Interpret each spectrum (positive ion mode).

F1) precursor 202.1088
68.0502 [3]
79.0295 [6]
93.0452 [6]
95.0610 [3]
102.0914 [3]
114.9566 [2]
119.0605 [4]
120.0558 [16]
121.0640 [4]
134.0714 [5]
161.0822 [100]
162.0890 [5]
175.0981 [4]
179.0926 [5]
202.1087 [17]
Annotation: Low-mass fragments fit 161.0822 C8H9N4+, 120.0558 C6H6N3+, 93.0452 C5H5N2+, 79.0295 C4H3N2+. It comes off at 10.4 min.

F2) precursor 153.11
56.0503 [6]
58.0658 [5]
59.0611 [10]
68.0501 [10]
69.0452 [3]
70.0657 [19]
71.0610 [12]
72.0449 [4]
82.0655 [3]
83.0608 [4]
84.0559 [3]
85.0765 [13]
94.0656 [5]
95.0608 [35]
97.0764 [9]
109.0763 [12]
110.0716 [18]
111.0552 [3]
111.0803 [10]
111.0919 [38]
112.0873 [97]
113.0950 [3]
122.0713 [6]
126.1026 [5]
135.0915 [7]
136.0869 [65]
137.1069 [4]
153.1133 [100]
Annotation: Low-mass fragments fit 85.0765 C4H9N2+, 71.0610 C3H7N2+, 70.0657 C4H8N+. Often a marker: 70.0657 (proline immonium); isomers are possible. It comes off at 10.4 min.

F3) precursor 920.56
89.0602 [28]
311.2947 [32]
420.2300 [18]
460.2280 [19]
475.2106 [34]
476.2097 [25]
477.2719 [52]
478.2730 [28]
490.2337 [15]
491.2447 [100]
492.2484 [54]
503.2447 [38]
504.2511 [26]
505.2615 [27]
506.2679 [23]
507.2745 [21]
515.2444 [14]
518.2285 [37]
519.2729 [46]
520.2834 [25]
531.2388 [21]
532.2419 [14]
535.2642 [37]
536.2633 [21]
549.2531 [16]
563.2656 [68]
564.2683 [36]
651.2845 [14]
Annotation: Likely formula C55H74N4O8 ([M+H]+, ion C55H75N4O8+). What was isolated is the M+1 isotope of that ion. It comes off at 10.4 min.

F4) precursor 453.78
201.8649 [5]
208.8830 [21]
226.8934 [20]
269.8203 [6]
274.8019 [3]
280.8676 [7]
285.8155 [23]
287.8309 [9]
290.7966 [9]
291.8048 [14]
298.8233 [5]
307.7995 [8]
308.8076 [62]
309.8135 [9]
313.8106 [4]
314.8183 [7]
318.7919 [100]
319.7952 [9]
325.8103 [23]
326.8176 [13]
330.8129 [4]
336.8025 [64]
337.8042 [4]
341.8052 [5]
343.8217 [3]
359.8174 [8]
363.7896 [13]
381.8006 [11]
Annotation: Likely inorganic or metal-containing ion. It comes off at 10.4 min.

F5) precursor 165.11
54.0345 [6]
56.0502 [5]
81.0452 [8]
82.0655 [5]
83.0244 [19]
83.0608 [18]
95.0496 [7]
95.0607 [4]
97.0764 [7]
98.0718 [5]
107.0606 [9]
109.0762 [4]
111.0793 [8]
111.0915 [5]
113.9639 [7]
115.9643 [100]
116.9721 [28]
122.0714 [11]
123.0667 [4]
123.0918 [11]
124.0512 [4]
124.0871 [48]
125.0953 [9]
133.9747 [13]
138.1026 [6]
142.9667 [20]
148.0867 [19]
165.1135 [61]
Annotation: Low-mass fragments fit 98.0718 C4H8N3+, 97.0764 C5H9N2+, 83.0608 C4H7N2+. It comes off at 10.4 min.

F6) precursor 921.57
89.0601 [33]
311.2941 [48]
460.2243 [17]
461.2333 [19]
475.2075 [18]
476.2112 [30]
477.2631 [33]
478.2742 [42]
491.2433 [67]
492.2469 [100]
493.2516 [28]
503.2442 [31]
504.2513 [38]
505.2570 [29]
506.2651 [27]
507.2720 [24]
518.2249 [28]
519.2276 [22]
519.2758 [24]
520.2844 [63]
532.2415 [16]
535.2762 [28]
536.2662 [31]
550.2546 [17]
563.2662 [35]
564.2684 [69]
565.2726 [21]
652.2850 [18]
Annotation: Low-mass fragments fit 89.0601 C4H9O2+. Often a marker: 89.0601 (polyethylene glycol unit); isomers are possible. It comes off at 10.4 min.

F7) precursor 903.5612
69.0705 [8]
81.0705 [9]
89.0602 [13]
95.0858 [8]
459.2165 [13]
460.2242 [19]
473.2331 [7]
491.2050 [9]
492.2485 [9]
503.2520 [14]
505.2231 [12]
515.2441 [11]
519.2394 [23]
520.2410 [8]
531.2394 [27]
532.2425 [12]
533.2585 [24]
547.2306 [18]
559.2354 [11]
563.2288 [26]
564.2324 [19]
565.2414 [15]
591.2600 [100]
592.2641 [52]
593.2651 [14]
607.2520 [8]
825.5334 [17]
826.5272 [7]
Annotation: Low-mass fragments fit 95.0858 C7H11+, 89.0602 C4H9O2+, 81.0705 C6H9+, 69.0705 C5H9+. It comes off at 10.4 min.

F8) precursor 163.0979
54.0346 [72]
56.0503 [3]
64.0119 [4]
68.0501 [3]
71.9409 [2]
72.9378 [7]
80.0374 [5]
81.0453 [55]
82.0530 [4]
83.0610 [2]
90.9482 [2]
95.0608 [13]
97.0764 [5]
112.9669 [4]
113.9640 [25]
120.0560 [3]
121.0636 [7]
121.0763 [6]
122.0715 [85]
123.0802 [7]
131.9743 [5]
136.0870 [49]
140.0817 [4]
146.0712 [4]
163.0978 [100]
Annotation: Low-mass fragments fit 136.0870 C7H10N3+, 123.0802 C8H11O+, 122.0715 C6H8N3+, 121.0763 C7H9N2+, 95.0608 C5H7N2+, 81.0453 C4H5N2+. It comes off at 10.4 min.

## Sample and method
Organism: Euphorbiaceae
MS platform: Q-Exactive Plus
Preparation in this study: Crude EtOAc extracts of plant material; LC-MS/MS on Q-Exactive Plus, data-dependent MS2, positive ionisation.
Setting: New Caledonia
Extract: ethyl acetate
Material: plant crude extract
Method: Q-Exactive Plus, ddMS2, positive mode
Data set: New Caledonian Euphorbiaceae part2
